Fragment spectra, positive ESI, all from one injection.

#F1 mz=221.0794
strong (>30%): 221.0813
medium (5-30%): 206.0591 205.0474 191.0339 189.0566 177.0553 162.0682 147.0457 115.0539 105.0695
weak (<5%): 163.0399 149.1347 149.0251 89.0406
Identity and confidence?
Fragments: 205.0474 C11H9O4+, 191.0339 C10H7O4+, 189.0566 C11H9O3+, 177.0553 C10H9O3+, 147.0457 C9H7O2+, 105.0695 C8H9+. Ion formula probably C12H13O4+. Eluted at 2.9 min.

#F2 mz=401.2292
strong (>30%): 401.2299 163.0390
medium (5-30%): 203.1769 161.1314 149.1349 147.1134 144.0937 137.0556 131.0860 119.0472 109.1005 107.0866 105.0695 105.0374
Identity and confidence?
Peaks explained: 163.0390 C9H7O3+, 161.1314 C12H17+, 109.1005 C8H13+, 107.0866 C8H11+. Likely CC1(O)CCC2C(C)(C)C(O)CCC2(C)C1COc1ccc2ccc(=O)oc2c1 or a close isomer (C24H32O5, [M+H]+). Likely class: Coumarins and derivatives. Eluted at 3.1 min.
Candidates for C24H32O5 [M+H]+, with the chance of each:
- CC1(O)CCC2C(C)(C)C(O)CCC2(C)C1COc1ccc2ccc(=O)oc2c1, p=0.30
- CC1C(O)CCC2(C)C(COc3ccc4ccc(=O)oc4c3)C(C)(O)CCC12C, p=0.18
- CC1CC(O)C(C)(C)C2CCC(C)(O)C(COc3ccc4ccc(=O)oc4c3)C12, p=0.16
- CC1(O)CCC2C(C)(C)C(O)CCC2(C)C1COc1ccc2oc(=O)ccc2c1, p=0.06
- CC1(C)C(O)CCC2(C)C1CCC(COc1ccc3ccc(=O)oc3c1)C2(C)O, p=0.06
- other, p=0.24

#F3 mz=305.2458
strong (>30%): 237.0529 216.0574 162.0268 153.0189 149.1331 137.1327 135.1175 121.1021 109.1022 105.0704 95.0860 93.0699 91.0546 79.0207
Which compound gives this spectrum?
Main product ions: 105.0704 C8H9+, 95.0860 C7H11+. Composition C20H33O2+; not identified further. Eluted at 3.3 min.

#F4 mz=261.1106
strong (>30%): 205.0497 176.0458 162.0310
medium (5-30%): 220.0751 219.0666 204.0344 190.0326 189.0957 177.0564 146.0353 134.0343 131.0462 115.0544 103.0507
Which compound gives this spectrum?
Losses from the precursor: C4H8 to 205.0497, C6H10O4 to 115.0544. Main product ions: 219.0666 C12H11O4+, 205.0497 C11H9O4+, 177.0564 C10H9O3+. Likely 8-hydroxy-7-methoxy-3-(2-methylbut-3-en-2-yl)chromen-2-one, C=CC(C)(C)c1cc2ccc(OC)c(O)c2oc1=O or a close isomer (C15H16O4, [M+H]+). Likely class: Coumarins and derivatives. Eluted at 3.3 min.
Candidates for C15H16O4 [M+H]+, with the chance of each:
- 8-hydroxy-7-methoxy-3-(2-methylbut-3-en-2-yl)chromen-2-one, C=CC(C)(C)c1cc2ccc(OC)c(O)c2oc1=O, p=0.43
- 3-(1,1-Dimethylallyl)scopoletin, C=CC(C)(C)c1cc2cc(OC)c(O)cc2oc1=O, p=0.07
- 3-(1,1-dimethylallyl)-7-hydroxy-8-methoxycoumarin, C=CC(C)(C)c1cc2ccc(O)c(OC)c2oc1=O, p=0.06
- 3-(1',1'-dimethyl-allyl)-6-hydroxy-7-methoxy-coumarin, C=CC(C)(C)c1cc2cc(O)c(OC)cc2oc1=O, p=0.06
- other, p=0.38

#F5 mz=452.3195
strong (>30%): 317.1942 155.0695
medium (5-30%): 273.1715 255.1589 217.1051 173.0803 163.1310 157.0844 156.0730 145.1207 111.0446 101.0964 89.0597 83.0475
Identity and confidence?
Fragment formulas: 163.1310 C8H19O3+, 155.0695 C8H11O3+. [M+NH4]+ of C22H42O8; best candidate, uncertain: Bis[2-(2-butoxyethoxy)ethyl] hexandioate, CCCCOCCOCCOC(=O)CCCCC(=O)OCCOCCOCCCC. Eluted at 3.9 min.
Candidates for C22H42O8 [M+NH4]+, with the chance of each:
- Bis[2-(2-butoxyethoxy)ethyl] hexandioate, CCCCOCCOCCOC(=O)CCCCC(=O)OCCOCCOCCCC, p=0.60
- other, p=0.40

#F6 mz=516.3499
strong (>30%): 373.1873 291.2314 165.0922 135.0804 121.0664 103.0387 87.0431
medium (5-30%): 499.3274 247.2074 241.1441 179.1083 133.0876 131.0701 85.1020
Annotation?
Fragment formulas: 373.1873 C18H29O8+, 165.0922 C10H13O2+, 135.0804 C9H11O+, 103.0387 C4H7O3+. [M+NH4]+ of C27H46O8; best candidate, uncertain: CCCCCCCCCc1ccc(OCCOCCOCCOCCOCCOCC(=O)O)cc1. Eluted at 4.1 min.
Candidates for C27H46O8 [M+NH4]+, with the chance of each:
- CCCCCCCCCc1ccc(OCCOCCOCCOCCOCCOCC(=O)O)cc1, p=0.61
- CCC(C)CCC(CC)c1ccc(OCCOCCOCCOCCOCCOCC(=O)O)cc1, p=0.04
- other, p=0.35

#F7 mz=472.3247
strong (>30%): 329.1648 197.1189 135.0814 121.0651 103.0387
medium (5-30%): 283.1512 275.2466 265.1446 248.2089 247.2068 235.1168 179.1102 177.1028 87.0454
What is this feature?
Ion formula probably C25H46NO7+. This scan alone may not settle the call. Eluted at 4.1 min.

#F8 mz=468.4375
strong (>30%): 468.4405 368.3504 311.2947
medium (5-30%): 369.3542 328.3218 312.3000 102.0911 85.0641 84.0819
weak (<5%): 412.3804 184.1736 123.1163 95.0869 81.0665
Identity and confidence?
Fragments: 368.3504 C23H46NO2+, 311.2947 C20H39O2+, 102.0911 C5H12NO+, 85.0641 C5H9O+. Tentatively CCCCCCCCCCCCCCCCCC(=O)OCCN1C(C)(C)CC(O)CC1(C)C or a related isomer (C29H57NO3, [M+H]+). Likely class: Fatty Acyls. Eluted at 4.4 min.
Candidates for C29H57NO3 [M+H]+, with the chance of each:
- CCCCCCCCCCCCCCCCCC(=O)OCCN1C(C)(C)CC(O)CC1(C)C, p=0.69
- other, p=0.31

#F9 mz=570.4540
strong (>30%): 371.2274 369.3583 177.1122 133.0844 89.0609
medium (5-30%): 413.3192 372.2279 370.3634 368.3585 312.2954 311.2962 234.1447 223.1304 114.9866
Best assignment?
Ion C29H64NO9+, likely [M+NH4]+ of C29H60O9; structure open. This scan alone may not settle the call. Eluted at 4.4 min.
Candidates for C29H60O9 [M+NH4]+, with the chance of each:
- CCCCCCCCCCCC(C)OCCOCCOCCOCCOCCOCCOCCOCCO, p=0.21
- CCCCCCCCCCCCCOCCOCCOCCOCCOCCOCCOCCOCCO, p=0.11
- CCCCCCCCCCC(CC)OCCOCCOCCOCCOCCOCCOCCOCCO (in silico), p=0.03
- CCCCCCC(CCCCCC)OCCOCCOCCOCCOCCOCCOCCOCCO (in silico), p=0.03
- other, p=0.62

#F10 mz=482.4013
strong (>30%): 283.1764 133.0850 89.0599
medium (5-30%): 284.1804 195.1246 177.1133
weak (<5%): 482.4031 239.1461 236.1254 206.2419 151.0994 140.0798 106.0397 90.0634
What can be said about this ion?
Main product ions: 283.1764 C12H27O7+, 195.1246 C8H19O5+. Ion C25H56NO7+, likely [M+NH4]+ of C25H52O7; structure open. Eluted at 4.4 min.
Candidates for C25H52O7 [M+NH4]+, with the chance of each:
- CCCCCCCCCCCCCOCCOCCOCCOCCOCCOCCO, p=0.13
- CCCCCCCCCCCC(C)OCCOCCOCCOCCOCCOCCO (in silico), p=0.07
- other, p=0.80

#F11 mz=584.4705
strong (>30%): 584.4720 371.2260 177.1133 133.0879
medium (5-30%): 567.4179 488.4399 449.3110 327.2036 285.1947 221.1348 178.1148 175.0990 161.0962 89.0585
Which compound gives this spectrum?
Assigned ions: 371.2260 C16H35O9+, 221.1348 C17H17+, 177.1133 C8H17O4+, 89.0585 C4H9O2+. Ion formula probably C30H66NO9+. Eluted at 4.6 min.

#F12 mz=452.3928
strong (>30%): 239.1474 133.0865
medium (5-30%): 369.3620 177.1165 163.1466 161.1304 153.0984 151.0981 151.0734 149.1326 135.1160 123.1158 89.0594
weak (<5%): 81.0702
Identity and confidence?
Assigned ions: 239.1474 C10H23O6+, 151.0981 C6H15O4+. Ion C24H54NO6+, likely [M+NH4]+ of C24H50O6; structure open. Likely class: Organooxygen compounds. Eluted at 4.6 min.
Candidates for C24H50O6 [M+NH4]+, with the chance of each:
- CCCCCCCCCCCCCCOCCOCCOCCOCCOCCO, p=0.30
- CCCCCCCCCCCCC(C)OCCOCCOCCOCCOCCO (in silico), p=0.05
- other, p=0.65

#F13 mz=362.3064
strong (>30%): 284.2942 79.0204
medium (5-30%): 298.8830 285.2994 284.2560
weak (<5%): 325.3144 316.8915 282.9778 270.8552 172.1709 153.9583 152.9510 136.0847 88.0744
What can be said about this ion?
Ion formula probably C23H40NO2+. This scan alone may not settle the call. Eluted at 4.9 min.

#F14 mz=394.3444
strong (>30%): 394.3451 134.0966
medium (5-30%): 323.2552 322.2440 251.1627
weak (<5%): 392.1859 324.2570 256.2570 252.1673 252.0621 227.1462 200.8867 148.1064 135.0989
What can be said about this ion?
Ion C28H44N+, likely [M+H]+ of C28H43N; structure open. This scan alone may not settle the call. Eluted at 5.7 min.
Candidates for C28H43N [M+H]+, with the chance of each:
- DODPA, CC(C)(C)CC(C)(C)c1ccc(Nc2ccc(C(C)(C)CC(C)(C)C)cc2)cc1, p=0.30
- CCC(C)(C)C(C)(C)c1ccc(Nc2ccc(C(C)(C)C(C)(C)CC)cc2)cc1, p=0.04
- CCCCCC(C)(C)c1ccc(Nc2ccc(C(C)(C)CCCCC)cc2)cc1, p=0.03
- other, p=0.63

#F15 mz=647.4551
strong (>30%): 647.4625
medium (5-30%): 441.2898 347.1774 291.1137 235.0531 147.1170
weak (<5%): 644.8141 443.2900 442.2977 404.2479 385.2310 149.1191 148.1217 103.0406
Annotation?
[M+H]+ of C42H63O3P; best candidate, uncertain: Irgafos 168, CC(C)(C)c1ccc(OP(Oc2ccc(C(C)(C)C)cc2C(C)(C)C)Oc2ccc(C(C)(C)C)cc2C(C)(C)C)c(C(C)(C)C)c1. Likely class: Benzene and substituted derivatives. Eluted at 6.1 min.
Candidates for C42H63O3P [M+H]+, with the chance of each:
- Irgafos 168, CC(C)(C)c1ccc(OP(Oc2ccc(C(C)(C)C)cc2C(C)(C)C)Oc2ccc(C(C)(C)C)cc2C(C)(C)C)c(C(C)(C)C)c1, p=0.64
- tris[2-tert-butyl-4-(2-methylpropyl)phenyl] phosphite, CC(C)Cc1ccc(OP(Oc2ccc(CC(C)C)cc2C(C)(C)C)Oc2ccc(CC(C)C)cc2C(C)(C)C)c(C(C)(C)C)c1, p=0.03
- other, p=0.33

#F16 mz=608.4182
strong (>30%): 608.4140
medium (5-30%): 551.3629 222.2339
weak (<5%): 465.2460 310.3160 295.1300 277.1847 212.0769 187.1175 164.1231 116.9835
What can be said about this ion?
Ion formula probably C36H60NNaO3P+. Another ion of the same compound would help confirm this. Eluted at 6.3 min.

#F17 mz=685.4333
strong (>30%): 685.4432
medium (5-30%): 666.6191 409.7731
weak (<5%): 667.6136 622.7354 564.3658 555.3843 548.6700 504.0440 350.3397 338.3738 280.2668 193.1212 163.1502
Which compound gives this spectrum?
Ion formula probably C42H63NaO4P+. Another ion of the same compound would help confirm this. Eluted at 7.0 min.

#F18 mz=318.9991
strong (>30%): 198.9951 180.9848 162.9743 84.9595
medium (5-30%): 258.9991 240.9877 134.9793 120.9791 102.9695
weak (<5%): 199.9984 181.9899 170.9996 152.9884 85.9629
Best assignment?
Reads as inorganic or metal-containing ion. Eluted at 7.9 min.

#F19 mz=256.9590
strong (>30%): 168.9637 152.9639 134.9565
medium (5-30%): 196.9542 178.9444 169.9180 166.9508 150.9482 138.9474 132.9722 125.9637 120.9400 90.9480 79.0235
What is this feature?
Reads as inorganic or metal-containing ion. Eluted at 7.9 min.

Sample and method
MS platform: Maxis II HD Bruker q-TOF
Study design: A spectral library of natural product standards from the NIH NGC collection, analysed by untargeted LC-MS/MS in positive ionization mode. Each run is a pooled well of pure compounds from a 96-well plate, so there are no experimental groups to compare.
Sample: run type: standard
Project: NIH NGC Natural Products 2406 Standards analyzed by untargeted LC-MS/MS in positive ionization mode - part 1
MassIVE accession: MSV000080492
